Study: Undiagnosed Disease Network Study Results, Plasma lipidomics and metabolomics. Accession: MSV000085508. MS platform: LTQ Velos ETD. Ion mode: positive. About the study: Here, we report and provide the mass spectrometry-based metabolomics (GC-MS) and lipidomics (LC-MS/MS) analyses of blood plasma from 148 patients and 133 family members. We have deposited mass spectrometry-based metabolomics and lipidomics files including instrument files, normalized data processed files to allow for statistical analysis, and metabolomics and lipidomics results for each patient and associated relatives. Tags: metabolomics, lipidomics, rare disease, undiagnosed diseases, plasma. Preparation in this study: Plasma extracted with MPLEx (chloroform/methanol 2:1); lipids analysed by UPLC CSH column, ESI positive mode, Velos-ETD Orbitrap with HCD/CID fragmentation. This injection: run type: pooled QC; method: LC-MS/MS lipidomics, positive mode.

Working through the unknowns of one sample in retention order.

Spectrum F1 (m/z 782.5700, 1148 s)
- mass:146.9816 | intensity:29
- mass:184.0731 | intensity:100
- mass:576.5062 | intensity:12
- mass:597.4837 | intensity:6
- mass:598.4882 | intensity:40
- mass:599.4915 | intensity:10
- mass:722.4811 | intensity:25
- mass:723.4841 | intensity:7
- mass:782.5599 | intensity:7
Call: Tentative composition C42H82NNaO8P+.
Annotated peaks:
782.5599 = C42H82NNaO8P+ precursor
146.9816 = C2H5NaO4P+

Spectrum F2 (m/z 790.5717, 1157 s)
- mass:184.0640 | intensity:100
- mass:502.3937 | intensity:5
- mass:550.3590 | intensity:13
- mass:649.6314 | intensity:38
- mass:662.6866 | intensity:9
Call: Tentative composition C46H81NO7P+.

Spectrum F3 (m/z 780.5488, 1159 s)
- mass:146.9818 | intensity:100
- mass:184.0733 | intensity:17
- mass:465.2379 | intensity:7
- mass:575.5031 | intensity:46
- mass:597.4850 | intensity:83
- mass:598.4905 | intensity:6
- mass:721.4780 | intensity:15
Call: C42H80NNaO8P+; most likely C42H80NO8P as [M+Na]+. No structure assigned.
Annotated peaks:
721.4780 = C39H71NaO8P+ (loss of C3H9N)
575.5031 = C37H67O4+
465.2379 = C23H39NaO6P+
146.9818 = C2H5NaO4P+

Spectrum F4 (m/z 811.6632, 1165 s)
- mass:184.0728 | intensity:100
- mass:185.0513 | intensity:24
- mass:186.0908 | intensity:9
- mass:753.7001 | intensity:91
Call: A weak lead: SM 42:3;O2, C47H91N2O6P, [M+H]+. A better scan would help confirm this.
Annotated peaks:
186.0908 = C12H12NO+
184.0728 = C5H15NO4P+

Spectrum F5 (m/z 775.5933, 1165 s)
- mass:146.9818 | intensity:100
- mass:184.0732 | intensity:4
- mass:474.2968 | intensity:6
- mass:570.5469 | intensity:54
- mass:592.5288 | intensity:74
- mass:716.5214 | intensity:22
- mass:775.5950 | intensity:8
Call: Tentative composition C42H84N2O8P+. A better scan would help confirm this.
Annotated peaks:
775.5950 = C42H84N2O8P+ precursor
716.5214 = C39H75NO8P+ (loss of C3H9N)
592.5288 = C37H70NO4+ (loss of C5H14NO4P)
474.2968 = C24H45NO6P+
184.0732 = C5H15NO4P+

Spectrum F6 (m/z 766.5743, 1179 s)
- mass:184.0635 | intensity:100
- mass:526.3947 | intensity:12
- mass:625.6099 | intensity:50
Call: Tentative composition C44H81NO7P+. A better scan would help confirm this.

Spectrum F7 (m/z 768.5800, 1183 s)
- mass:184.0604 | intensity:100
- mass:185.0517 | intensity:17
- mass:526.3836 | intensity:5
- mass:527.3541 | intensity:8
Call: Tentative composition C44H81NO7P+. The selected precursor is its M+2 isotope peak.

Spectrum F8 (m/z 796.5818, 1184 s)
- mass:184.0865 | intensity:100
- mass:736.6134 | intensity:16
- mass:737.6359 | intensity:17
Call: Tentative composition C45H83NO8P+. A better scan would help confirm this.

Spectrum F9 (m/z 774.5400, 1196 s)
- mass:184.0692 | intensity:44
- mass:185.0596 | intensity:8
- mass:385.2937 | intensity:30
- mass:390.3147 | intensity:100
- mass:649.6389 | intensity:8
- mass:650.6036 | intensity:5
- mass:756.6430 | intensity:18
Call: Tentative composition C45H77NO7P+.
Annotated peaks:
390.3147 = C28H40N+
185.0596 = C12H9O2+

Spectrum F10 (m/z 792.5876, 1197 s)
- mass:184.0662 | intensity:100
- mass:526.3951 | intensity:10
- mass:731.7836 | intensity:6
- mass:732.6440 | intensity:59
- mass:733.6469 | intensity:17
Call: Tentative composition C46H83NO7P+.

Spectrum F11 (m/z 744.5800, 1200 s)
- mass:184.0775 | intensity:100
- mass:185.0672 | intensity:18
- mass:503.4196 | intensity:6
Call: Tentative composition C42H81NO7P+. The selected precursor is its M+2 isotope peak.

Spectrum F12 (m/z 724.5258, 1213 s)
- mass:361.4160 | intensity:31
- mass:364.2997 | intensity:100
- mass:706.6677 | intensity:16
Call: Tentative composition C41H75NO7P+.
Annotated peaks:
364.2997 = C26H38N+

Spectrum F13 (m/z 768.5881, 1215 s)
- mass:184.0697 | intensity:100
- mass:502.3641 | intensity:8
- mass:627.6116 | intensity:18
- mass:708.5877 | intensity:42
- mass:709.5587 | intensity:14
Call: Tentative composition C44H83NO7P+.

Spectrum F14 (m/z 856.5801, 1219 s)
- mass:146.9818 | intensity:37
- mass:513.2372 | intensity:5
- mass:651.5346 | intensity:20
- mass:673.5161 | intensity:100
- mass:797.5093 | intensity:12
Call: A weak lead: PC 40:6, C48H84NO8P, [M+Na]+.
Annotated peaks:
797.5093 = C45H75NaO8P+ (loss of C3H9N)
651.5346 = C43H71O4+
513.2372 = C27H39NaO6P+
146.9818 = C2H5NaO4P+

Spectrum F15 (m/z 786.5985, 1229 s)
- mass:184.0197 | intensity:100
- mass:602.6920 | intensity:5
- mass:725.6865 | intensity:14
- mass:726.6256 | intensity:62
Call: Tentative composition C44H85NO8P+.

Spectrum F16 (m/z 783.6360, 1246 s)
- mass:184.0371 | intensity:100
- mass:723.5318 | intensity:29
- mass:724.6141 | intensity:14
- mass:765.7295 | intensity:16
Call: C45H88N2O6P+; most likely C45H87N2O6P as [M+H]+. No structure assigned. A better scan would help confirm this.
Annotated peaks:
184.0371 = C4H11NO5P+

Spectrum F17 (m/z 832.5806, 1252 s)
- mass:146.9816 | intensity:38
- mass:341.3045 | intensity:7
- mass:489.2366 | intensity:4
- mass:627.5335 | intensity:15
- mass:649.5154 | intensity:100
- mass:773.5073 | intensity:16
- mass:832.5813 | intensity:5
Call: A weak lead: PC 38:4, C46H84NO8P, [M+Na]+.
Annotated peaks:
832.5813 = C46H84NNaO8P+ precursor
773.5073 = C43H75NaO8P+ (loss of C3H9N)
489.2366 = C25H39NaO6P+
341.3045 = C21H41O3+
146.9816 = C2H5NaO4P+

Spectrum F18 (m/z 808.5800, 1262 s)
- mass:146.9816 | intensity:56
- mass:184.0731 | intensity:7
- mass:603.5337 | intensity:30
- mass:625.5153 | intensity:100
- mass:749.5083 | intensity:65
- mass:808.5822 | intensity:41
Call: Tentative composition C44H84NNaO8P+. Class: Glycerophospholipids.
Annotated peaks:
808.5822 = C44H84NNaO8P+ precursor
749.5083 = C41H75NaO8P+ (loss of C3H9N)
146.9816 = C2H5NaO4P+

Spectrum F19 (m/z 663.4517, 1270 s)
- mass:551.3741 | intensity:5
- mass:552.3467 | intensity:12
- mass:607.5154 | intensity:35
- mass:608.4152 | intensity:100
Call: [M+H]+ of C42H63O4P, probably Tris(2,4-di-tert-butylphenyl)phosphate, CC(C)(C)c1ccc(OP(=O)(Oc2ccc(C(C)(C)C)cc2C(C)(C)C)Oc2ccc(C(C)(C)C)cc2C(C)(C)C)c(C(C)(C)C)c1. A better scan would help confirm this.
Possible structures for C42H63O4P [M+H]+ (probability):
Tris(2,4-di-tert-butylphenyl)phosphate, CC(C)(C)c1ccc(OP(=O)(Oc2ccc(C(C)(C)C)cc2C(C)(C)C)Oc2ccc(C(C)(C)C)cc2C(C)(C)C)c(C(C)(C)C)c1 0.78
not listed 0.22

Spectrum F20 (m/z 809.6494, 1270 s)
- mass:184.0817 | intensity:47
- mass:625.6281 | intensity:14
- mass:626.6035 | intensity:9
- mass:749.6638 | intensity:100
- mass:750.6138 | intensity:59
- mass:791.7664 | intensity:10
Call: Tentative composition C47H90N2O6P+. A better scan would help confirm this.

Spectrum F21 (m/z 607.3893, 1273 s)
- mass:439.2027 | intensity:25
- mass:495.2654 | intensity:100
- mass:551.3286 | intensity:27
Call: C38H56O4P+; most likely C38H55O4P as [M+H]+. No structure assigned.
Annotated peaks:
551.3286 = C34H48O4P+ (loss of C4H8)
495.2654 = C30H40O4P+ (loss of C8H16)
439.2027 = C26H32O4P+ (loss of C12H24)
Possible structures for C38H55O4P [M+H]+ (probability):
CC(C)(C)c1ccc(OP(=O)(Oc2ccc(C(C)(C)C)cc2C(C)(C)C)Oc2ccc(C(C)(C)C)cc2C(C)(C)C)cc1 (in silico) 0.16
(2-tert-butylphenyl) bis(2,4-ditert-butylphenyl) phosphate, CC(C)(C)c1ccc(OP(=O)(Oc2ccccc2C(C)(C)C)Oc2ccc(C(C)(C)C)cc2C(C)(C)C)c(C(C)(C)C)c1 0.04
not listed 0.80

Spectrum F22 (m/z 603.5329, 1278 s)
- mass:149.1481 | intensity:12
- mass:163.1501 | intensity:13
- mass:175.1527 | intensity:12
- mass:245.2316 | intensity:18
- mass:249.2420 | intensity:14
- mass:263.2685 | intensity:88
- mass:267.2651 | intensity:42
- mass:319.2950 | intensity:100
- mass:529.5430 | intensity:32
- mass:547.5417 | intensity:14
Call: Tentative composition C39H71O4+.

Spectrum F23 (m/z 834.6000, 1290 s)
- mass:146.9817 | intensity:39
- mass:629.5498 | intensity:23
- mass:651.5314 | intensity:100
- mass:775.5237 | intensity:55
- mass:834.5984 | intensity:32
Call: Tentative composition C46H86NNaO8P+.
Annotated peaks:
834.5984 = C46H86NNaO8P+ precursor
775.5237 = C43H77NaO8P+ (loss of C3H9N)
629.5498 = C41H73O4+
146.9817 = C2H5NaO4P+

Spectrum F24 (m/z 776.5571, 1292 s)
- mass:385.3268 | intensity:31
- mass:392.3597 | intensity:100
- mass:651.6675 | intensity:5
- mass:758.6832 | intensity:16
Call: Composition C45H79NO7P+; not identified further. A better scan would help confirm this.

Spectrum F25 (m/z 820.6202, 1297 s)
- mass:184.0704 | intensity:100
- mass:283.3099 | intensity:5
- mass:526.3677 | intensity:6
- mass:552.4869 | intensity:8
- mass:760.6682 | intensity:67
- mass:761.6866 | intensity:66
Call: Tentative composition C48H87NO7P+. Much of the strong signal is not assigned to this ion.

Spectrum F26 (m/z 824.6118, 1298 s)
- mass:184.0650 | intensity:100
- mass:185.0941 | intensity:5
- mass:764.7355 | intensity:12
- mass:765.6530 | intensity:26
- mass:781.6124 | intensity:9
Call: Tentative composition C47H87NO8P+. A better scan would help confirm this.
Annotated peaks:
781.6124 = C46H86O7P+ (loss of HNCO)
185.0941 = C6H18O4P+

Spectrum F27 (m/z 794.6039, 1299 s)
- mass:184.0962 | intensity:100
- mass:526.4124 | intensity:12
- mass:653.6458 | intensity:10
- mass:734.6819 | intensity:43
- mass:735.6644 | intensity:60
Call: Tentative composition C46H85NO7P+.
Annotated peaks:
184.0962 = C9H14NO3+

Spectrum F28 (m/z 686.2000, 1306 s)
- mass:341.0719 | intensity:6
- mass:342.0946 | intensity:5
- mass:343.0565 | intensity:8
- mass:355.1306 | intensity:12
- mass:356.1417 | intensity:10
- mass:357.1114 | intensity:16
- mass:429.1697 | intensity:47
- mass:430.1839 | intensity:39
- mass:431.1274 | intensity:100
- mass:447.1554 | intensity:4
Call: Reads as siloxane background ion. A better scan would help confirm this.

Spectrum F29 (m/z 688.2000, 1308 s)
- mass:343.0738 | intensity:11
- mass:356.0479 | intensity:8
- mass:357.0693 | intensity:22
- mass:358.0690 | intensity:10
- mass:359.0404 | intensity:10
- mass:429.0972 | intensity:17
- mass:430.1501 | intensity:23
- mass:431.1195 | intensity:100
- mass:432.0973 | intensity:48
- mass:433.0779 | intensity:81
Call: Ranked ion formulas (unconfirmed): C36H34NO13+ (score 0.42, explains 92%).

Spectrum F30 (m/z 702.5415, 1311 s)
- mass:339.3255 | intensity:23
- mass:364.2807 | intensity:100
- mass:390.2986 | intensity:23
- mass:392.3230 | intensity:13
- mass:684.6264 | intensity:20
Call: Tentative composition C39H77NO7P+. A better scan would help confirm this.

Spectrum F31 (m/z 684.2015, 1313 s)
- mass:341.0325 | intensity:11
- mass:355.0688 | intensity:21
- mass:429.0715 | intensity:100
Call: Reads as siloxane background ion. A better scan would help confirm this.

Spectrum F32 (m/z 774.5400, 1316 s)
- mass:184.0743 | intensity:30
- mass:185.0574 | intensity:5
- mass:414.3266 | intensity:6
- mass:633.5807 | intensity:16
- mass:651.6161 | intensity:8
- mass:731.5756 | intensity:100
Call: Tentative composition C45H77NO7P+. A better scan would help confirm this.

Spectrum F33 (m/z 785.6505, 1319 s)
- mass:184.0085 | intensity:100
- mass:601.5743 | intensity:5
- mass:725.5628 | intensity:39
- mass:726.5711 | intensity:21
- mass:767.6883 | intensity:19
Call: Tentative composition C45H90N2O6P+. A better scan would help confirm this.

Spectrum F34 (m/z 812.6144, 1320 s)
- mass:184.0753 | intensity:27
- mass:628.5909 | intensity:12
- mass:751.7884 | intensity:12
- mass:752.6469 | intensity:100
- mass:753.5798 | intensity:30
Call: Composition C46H87NO8P+; not identified further.
